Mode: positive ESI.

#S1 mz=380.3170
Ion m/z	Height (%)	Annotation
81.0705	17	C6H9+
93.0697	6	C7H9+
95.0857	16	C7H11+
109.1021	12	C8H13+
118.0864	100	C5H12NO2+
119.0877	9
123.1184	7
133.1001	8
135.1179	5	C10H15+
147.1188	7
161.1328	6	C12H17+
175.1498	8
263.2337	5
334.3091	5	C22H40NO+ (CH2O2 lost)
Assignment: Tentatively the lipid FA 18:2 amide of norvaline (C23H41NO3, [M+H]+). Observed at 8.0 min.

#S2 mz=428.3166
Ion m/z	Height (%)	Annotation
103.0540	3
120.0809	100
121.0838	11
131.0493	4
149.0610	4
166.0864	49	C9H12NO2+
167.0901	5
Assignment: Tentatively the lipid FA 18:2 amide of phenylalanine (C27H41NO3, [M+H]+). Observed at 8.3 min.

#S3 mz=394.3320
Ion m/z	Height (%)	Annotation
81.0695	11	C6H9+
86.0967	100	C5H12N+
87.0993	6
95.0853	12	C7H11+
107.0852	4
109.1019	7	C8H13+
119.0865	3
121.1012	5	C9H13+
123.1180	3
132.1021	93	C6H14NO2+
133.1050	7
135.1174	4
161.1326	4
263.2375	4
Assignment: Tentatively the lipid FA 18:2 amide of leucine (C24H43NO3, [M+H]+). Observed at 8.3 min.

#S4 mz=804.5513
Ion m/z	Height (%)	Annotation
86.0968	12	C5H12N+
146.9821	100	C2H5NaO4P+
184.0733	20
599.5032	29
600.5068	13
619.4699	17
621.4852	95
622.4889	40
623.4927	9
743.4611	11
745.4773	67	C41H71NaO8P+ (C3H9N lost)
746.4807	33
802.5361	13
804.5518	95	precursor
Assignment: Ion C44H80NNaO8P+, likely [M+Na]+ of C44H80NO8P; structure open. Observed at 8.8 min.

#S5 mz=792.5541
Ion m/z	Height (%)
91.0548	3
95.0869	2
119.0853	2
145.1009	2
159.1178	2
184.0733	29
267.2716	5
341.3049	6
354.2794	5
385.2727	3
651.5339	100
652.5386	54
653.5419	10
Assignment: Composition C45H79NO8P+; not identified further. Observed at 8.9 min.

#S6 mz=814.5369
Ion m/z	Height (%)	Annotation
120.9660	6
164.0083	16	C2H8NNaO4P+
184.0734	100
185.0770	6
264.2717	2
651.5334	7
652.5320	3
673.5165	22	C43H70NaO4+ (C2H8NO4P lost)
674.5219	11
675.5248	2
691.5257	2
771.4957	8	C43H73NaO8P+ (C2H5N lost)
772.4957	6
814.5362	17	precursor
Assignment: Tentative composition C45H78NNaO8P+. Class: Glycerophospholipids. Observed at 9.2 min.

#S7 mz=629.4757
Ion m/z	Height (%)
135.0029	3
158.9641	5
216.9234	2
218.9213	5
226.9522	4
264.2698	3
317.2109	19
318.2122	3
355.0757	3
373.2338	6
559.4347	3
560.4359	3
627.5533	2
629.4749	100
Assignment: Tentative composition C37H66NaO6+. Observed at 10.7 min.

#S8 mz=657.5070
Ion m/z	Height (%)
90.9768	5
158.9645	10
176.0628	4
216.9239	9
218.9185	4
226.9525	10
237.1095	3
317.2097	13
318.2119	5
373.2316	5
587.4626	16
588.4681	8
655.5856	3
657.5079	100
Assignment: Tentative composition C39H70NaO6+. Observed at 11.2 min.

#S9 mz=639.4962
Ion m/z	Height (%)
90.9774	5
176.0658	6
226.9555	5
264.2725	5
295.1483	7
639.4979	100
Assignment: Tentative composition C39H68NaO5+. Another ion of the same compound would help confirm this. Observed at 11.3 min.

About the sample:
Source: Kyphosus
Mass spectrometer: maXis
Sample metadata: extract: 50% MeOH/H2O; gut section: midgut 1; method: polar C18, ESI positive, DDA, maXis HD; material: gut digesta
Project: Fishgut Samples from Kona June 2019
Keywords: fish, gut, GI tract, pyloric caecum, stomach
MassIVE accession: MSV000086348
